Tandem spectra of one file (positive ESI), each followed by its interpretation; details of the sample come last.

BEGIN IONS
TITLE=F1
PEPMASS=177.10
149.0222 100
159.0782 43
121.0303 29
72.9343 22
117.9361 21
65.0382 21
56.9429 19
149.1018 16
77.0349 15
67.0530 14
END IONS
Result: Reads as inorganic or metal-containing ion. This scan alone may not settle the call. It comes off at 5.4 min.

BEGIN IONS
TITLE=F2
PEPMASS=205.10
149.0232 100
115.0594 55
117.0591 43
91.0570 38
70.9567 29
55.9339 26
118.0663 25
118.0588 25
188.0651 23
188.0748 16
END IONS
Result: Reads as inorganic or metal-containing ion. This scan alone may not settle the call. The spectrum may be mixed. It comes off at 5.4 min.

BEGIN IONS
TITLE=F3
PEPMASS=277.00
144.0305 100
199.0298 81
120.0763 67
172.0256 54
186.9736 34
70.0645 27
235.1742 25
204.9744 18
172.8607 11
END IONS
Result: Reads as inorganic or metal-containing ion. This scan alone may not settle the call. It comes off at 5.4 min.

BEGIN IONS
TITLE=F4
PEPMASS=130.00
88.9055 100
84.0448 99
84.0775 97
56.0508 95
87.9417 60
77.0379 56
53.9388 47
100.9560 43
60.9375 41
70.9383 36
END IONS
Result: Reads as inorganic or metal-containing ion. This scan alone may not settle the call. It comes off at 5.4 min.

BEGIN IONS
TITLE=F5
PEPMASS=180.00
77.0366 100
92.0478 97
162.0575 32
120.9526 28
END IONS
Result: Reads as inorganic or metal-containing ion. This scan alone may not settle the call. It comes off at 5.4 min.

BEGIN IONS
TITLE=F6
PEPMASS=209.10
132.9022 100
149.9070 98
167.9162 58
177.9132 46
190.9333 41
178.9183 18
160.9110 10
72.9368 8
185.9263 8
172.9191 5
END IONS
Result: Reads as inorganic or metal-containing ion. It comes off at 5.4 min.

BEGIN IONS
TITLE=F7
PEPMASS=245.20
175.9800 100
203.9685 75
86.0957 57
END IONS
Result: Reads as inorganic or metal-containing ion. This scan alone may not settle the call. It comes off at 5.4 min.

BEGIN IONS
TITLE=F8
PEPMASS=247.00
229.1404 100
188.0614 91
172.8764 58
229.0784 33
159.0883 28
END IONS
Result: Reads as inorganic or metal-containing ion. This scan alone may not settle the call. It comes off at 5.4 min.

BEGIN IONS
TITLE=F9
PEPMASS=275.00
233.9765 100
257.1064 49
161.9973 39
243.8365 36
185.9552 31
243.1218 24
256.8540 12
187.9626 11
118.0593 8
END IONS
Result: Reads as inorganic or metal-containing ion. This scan alone may not settle the call. It comes off at 5.4 min.

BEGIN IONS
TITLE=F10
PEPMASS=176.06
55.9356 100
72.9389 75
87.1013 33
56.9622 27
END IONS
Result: Reads as inorganic or metal-containing ion. This scan alone may not settle the call. The spectrum may be mixed. It comes off at 5.4 min.

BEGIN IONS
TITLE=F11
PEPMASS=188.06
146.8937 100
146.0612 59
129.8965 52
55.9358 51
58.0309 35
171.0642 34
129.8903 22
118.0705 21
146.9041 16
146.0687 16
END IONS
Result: Reads as inorganic or metal-containing ion. This scan alone may not settle the call. It comes off at 5.4 min.

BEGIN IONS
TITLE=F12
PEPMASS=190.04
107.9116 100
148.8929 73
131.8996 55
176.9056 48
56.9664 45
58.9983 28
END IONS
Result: Reads as inorganic or metal-containing ion. This scan alone may not settle the call. It comes off at 5.4 min.

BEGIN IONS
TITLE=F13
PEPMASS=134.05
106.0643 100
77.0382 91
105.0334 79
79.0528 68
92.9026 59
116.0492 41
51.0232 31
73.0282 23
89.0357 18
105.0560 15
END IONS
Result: Reads as inorganic or metal-containing ion. This scan alone may not settle the call. It comes off at 5.5 min.

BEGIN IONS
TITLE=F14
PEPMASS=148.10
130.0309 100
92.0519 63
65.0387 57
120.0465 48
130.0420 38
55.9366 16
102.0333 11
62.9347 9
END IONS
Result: Reads as inorganic or metal-containing ion. This scan alone may not settle the call. It comes off at 5.5 min.

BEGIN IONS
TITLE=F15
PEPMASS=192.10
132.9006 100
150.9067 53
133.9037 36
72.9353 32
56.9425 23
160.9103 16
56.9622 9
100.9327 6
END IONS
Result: Reads as inorganic or metal-containing ion. It comes off at 5.5 min.

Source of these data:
Organism or sample type: Mus musculus
Instrument: ABI Sciex 5600 TripleTOF
This injection: material: serum; genotype: Ahr heterozygous (Ahr+/-); treatment: none (chow diet); chromatography: Reversed phase; ACQUITY UPLC BEH C18 (100 x 2.1mm,1.7um)
Project: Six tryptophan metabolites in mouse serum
